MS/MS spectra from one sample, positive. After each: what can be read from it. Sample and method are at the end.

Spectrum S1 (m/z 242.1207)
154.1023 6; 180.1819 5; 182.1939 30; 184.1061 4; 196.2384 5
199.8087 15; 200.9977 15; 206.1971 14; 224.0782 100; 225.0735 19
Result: Best ion formula, uncertain: C12H20NO2S+. This scan alone may not settle the call. Much of the strong signal is not assigned to this ion. RT 114 s.

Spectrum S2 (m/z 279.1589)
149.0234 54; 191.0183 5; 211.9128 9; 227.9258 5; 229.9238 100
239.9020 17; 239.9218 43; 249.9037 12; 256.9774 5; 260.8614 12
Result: Best ion formula, uncertain: C16H23O4+. Much of the strong signal is not assigned to this ion. RT 117 s.

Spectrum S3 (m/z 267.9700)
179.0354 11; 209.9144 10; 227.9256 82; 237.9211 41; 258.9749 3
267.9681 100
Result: Likely inorganic or metal-containing ion. Estimated probability 0.80. RT 120 s.

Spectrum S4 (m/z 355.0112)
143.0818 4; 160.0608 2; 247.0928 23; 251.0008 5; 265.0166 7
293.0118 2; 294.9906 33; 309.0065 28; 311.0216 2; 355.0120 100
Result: Losses from the precursor: CH2O2 to 309.0065, C2H4O2 to 294.9906. Small ions: 143.0818 C6H11N2O2+. No confident formula. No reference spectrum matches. RT 124 s.

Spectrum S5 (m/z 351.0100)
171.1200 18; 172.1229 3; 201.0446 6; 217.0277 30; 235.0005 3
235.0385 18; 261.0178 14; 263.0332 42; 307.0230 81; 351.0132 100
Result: Likely iron adduct ion: FeC12H16O7Na+. Estimated probability 0.79. RT 133 s.

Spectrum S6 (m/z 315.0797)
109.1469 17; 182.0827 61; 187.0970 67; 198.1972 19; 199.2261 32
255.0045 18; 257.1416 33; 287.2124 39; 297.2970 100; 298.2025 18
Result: Composition C10H16N2NaO8+; not identified further. Another ion of the same compound would help confirm this. Much of the strong signal is not assigned to this ion. RT 135 s.

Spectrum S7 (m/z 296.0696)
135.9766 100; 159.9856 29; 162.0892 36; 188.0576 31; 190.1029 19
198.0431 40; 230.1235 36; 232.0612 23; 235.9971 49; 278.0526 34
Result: Composition C12H14N3O4S+; not identified further. This scan alone may not settle the call. Much of the strong signal is not assigned to this ion. RT 136 s.

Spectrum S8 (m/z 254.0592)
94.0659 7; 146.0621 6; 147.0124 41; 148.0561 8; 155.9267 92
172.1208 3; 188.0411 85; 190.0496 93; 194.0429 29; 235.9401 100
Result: Composition C10H12N3O3S+; not identified further. This scan alone may not settle the call. RT 137 s.

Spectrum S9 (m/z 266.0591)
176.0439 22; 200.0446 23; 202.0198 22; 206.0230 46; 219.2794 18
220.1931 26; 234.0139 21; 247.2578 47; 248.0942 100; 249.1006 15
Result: Composition C11H12N3O3S+; not identified further. This scan alone may not settle the call. Much of the strong signal is not assigned to this ion. RT 138 s.

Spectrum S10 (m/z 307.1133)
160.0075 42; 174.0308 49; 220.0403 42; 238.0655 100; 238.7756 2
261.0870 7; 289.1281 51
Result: Composition C11H19N2O8+; not identified further. This scan alone may not settle the call. Much of the strong signal is not assigned to this ion. RT 139 s.

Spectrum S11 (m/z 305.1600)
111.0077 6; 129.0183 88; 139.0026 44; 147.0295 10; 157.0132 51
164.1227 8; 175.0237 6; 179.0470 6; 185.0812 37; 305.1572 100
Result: Small ions: 129.0183 C5H5O4+. No confident formula. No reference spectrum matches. RT 141 s.

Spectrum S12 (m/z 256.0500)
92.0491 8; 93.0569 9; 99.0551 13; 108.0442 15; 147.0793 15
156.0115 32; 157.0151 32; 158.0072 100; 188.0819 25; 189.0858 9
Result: Small ions: 108.0442 C6H6NO+, 99.0551 C4H7N2O+, 92.0491 C6H6N+. No confident formula. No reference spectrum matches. RT 141 s.

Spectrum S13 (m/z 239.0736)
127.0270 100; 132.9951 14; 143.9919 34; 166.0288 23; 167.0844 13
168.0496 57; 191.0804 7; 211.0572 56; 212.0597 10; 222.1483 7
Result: Best ion formula, uncertain: C10H9F2N4O+. This scan alone may not settle the call. Much of the strong signal is not assigned to this ion. RT 143 s.

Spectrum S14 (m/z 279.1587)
95.0848 2; 120.0809 4; 137.0954 3; 149.0233 100 <C8H5O3+ loss of C8H18O>; 166.0629 6
184.0734 10; 201.0533 2; 261.1085 3; 261.1836 3; 279.1613 10 <C16H23O4+ (precursor)>
Result: Ion C16H23O4+, likely [M+H]+ of C16H22O4; structure open. Class: Benzene and substituted derivatives. Estimated probability 0.95. RT 144 s.
Candidates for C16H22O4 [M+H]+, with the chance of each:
- Dibutyl phthalate, CCCCOC(=O)c1ccccc1C(=O)OCCCC 30%
- Diisobutyl phthalate, CC(C)COC(=O)c1ccccc1C(=O)OCC(C)C 7%
- MEHP, CCCCC(CC)COC(=O)c1ccccc1C(=O)O 5%
- other 58%

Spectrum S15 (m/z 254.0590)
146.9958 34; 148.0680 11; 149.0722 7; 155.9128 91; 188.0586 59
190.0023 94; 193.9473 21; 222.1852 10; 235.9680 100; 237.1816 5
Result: Composition C10H12N3O3S+; not identified further. This scan alone may not settle the call. Much of the strong signal is not assigned to this ion. RT 146 s.

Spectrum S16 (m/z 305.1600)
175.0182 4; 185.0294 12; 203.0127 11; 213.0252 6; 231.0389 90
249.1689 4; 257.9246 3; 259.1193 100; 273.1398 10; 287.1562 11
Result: Best ion formula, uncertain: C14H25O7+. This scan alone may not settle the call. Much of the strong signal is not assigned to this ion. RT 149 s.

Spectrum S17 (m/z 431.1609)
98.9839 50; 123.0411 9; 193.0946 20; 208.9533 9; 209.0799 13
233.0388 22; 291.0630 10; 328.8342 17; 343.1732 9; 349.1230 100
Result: Tentative formulas, best first: C16H28N2NaO10+ (score 0.09, explains 68%). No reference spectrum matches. RT 152 s.

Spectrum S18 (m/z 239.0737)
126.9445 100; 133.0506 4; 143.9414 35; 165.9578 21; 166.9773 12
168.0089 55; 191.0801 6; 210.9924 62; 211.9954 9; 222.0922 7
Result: Composition C10H9F2N4O+; not identified further. This scan alone may not settle the call. Much of the strong signal is not assigned to this ion. RT 154 s.

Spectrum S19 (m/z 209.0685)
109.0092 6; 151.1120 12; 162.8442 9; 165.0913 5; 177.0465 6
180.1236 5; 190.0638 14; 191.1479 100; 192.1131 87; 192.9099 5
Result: No confident formula. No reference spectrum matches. RT 154 s.

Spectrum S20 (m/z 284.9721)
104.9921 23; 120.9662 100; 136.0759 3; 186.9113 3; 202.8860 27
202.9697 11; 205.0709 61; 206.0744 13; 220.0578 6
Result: Likely salt cluster ion: C6H9O6Na3K+. This scan alone may not settle the call. Estimated probability 0.94. RT 158 s.

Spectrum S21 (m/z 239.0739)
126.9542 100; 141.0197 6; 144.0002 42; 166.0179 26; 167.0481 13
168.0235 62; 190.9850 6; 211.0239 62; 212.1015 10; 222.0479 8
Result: Composition C10H9F2N4O+; not identified further. This scan alone may not settle the call. Much of the strong signal is not assigned to this ion. RT 163 s.

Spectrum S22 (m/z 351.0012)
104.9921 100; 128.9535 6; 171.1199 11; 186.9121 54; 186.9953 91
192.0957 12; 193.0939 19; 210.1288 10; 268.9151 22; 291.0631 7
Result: Likely salt cluster ion: C8H12O8Na5+. Estimated probability 0.97. RT 168 s.

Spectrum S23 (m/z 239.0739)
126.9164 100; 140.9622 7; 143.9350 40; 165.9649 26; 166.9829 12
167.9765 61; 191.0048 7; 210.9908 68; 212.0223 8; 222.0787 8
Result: Best ion formula, uncertain: C10H9F2N4O+. This scan alone may not settle the call. Much of the strong signal is not assigned to this ion. RT 175 s.

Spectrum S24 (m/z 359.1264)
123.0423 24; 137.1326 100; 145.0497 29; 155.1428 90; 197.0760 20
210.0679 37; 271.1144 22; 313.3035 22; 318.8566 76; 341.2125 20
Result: Small ions: 155.1428 C10H19O+, 137.1326 C10H17+. No confident formula. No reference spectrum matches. RT 192 s.

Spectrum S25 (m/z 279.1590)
109.1010 2; 149.0233 100 <C8H5O3+ loss of C8H18O>; 180.9039 4; 211.9113 3; 227.9248 2
229.9238 41; 239.9017 7; 239.9213 20; 249.9043 5; 260.8624 5
Result: [M+H]+ of C16H22O4; probably Dibutyl phthalate, CCCCOC(=O)c1ccccc1C(=O)OCCCC or a near isomer. Estimated probability 0.71. RT 202 s.
Candidates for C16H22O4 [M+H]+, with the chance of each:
- Dibutyl phthalate, CCCCOC(=O)c1ccccc1C(=O)OCCCC 71%
- other 29%

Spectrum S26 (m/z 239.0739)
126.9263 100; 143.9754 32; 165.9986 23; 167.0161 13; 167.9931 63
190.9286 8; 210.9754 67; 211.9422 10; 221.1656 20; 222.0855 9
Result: Composition C10H9F2N4O+; not identified further. This scan alone may not settle the call. Much of the strong signal is not assigned to this ion. RT 204 s.

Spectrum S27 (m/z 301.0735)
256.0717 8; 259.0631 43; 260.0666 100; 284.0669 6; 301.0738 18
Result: Likely Clobazam, CN1C(=O)CC(=O)N(c2ccccc2)c2cc(Cl)ccc21 (C16H13ClN2O2, [M+H]+). RT 207 s.

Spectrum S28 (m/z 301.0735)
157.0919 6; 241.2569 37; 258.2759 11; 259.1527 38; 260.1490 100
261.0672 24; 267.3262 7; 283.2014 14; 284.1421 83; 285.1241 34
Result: Best ion formula, uncertain: C16H14ClN2O2+. This scan alone may not settle the call. Much of the strong signal is not assigned to this ion. RT 207 s.

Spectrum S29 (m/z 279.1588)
149.0233 100 <C8H5O3+ loss of C8H18O>; 180.9042 3; 201.0468 3; 229.9237 41; 239.9024 6
239.9216 17; 249.9025 4; 260.8616 4
Result: [M+H]+ of C16H22O4; probably Dibutyl phthalate, CCCCOC(=O)c1ccccc1C(=O)OCCCC or a near isomer. Estimated probability 0.70. RT 210 s.
Candidates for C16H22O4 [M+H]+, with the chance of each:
- Dibutyl phthalate, CCCCOC(=O)c1ccccc1C(=O)OCCCC 70%
- other 30%

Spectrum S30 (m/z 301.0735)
240.2325 2; 255.0686 6 <C15H12ClN2+ loss of CH2O2>; 259.0633 100 <C14H12ClN2O+ loss of C2H2O>; 283.0636 4; 301.0742 63 <C16H14ClN2O2+ (precursor)>
Result: Likely Clobazam, CN1C(=O)CC(=O)N(c2ccccc2)c2cc(Cl)ccc21 (C16H13ClN2O2, [M+H]+). Estimated probability 0.83. RT 211 s.
Candidates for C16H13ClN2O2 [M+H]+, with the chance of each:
- Clobazam, CN1C(=O)CC(=O)N(c2ccccc2)c2cc(Cl)ccc21 83%
- other 17%

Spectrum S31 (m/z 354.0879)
119.0604 26 <C7H7N2+ (*c1nc2ccccc2[nH]1)>; 204.0634 3 <C9H9F3NO+ (*Cc1nccc(OCC(F)(F)F)c1C)>; 205.0713 2; 222.0736 1; 236.0354 32 <C9H9F3NOS+ (*SCc1nccc(OCC(F)(F)F)c1C)>
320.1007 3 <C16H13F3N3O+ loss of H2S>; 321.1084 17 <C16H14F3N3O+•>; 354.0883 100 <C16H15F3N3OS+ (precursor)>
Result: Likely Cc1c(OCC(F)(F)F)ccnc1CSc1nc2ccccc2[nH]1 (C16H14F3N3OS, [M+H]+). Class: Benzimidazoles. Estimated probability 0.81. RT 212 s.
Candidates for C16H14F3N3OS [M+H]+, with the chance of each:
- Cc1c(OCC(F)(F)F)ccnc1CSc1nc2ccccc2[nH]1 81%
- other 19%

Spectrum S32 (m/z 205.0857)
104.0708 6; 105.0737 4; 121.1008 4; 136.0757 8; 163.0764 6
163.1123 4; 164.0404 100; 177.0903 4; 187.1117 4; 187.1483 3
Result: Small ions: 136.0757 C8H10NO+. No confident formula. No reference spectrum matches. RT 218 s.

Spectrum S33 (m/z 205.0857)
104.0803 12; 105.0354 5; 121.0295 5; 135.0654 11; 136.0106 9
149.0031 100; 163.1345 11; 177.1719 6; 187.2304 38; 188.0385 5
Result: Best ion formula, uncertain: C12H13O3+. This scan alone may not settle the call. Much of the strong signal is not assigned to this ion. RT 219 s.

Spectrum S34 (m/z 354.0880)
119.0604 27 <C7H7N2+ (*c1nc2ccccc2[nH]1)>; 204.0632 3 <C9H9F3NO+ (*Cc1nccc(OCC(F)(F)F)c1C)>; 205.0713 2; 222.0739 1; 236.0354 31 <C9H9F3NOS+ (*SCc1nccc(OCC(F)(F)F)c1C)>
320.1007 4 <C16H13F3N3O+ loss of H2S>; 321.1084 17 <C16H14F3N3O+•>; 354.0883 100 <C16H15F3N3OS+ (precursor)>
Result: Likely Cc1c(OCC(F)(F)F)ccnc1CSc1nc2ccccc2[nH]1 (C16H14F3N3OS, [M+H]+). Class: Benzimidazoles. Estimated probability 0.81. RT 221 s.
Candidates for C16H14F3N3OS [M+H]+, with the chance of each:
- Cc1c(OCC(F)(F)F)ccnc1CSc1nc2ccccc2[nH]1 81%
- other 19%

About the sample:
Species: Homo sapiens
Mass spectrometer: LTQ Velos ETD
Study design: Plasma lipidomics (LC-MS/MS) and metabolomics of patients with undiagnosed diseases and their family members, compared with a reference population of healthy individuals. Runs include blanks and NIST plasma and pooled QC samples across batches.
Method: LC-MS/MS lipidomics, positive mode
Material: blood plasma
Clinical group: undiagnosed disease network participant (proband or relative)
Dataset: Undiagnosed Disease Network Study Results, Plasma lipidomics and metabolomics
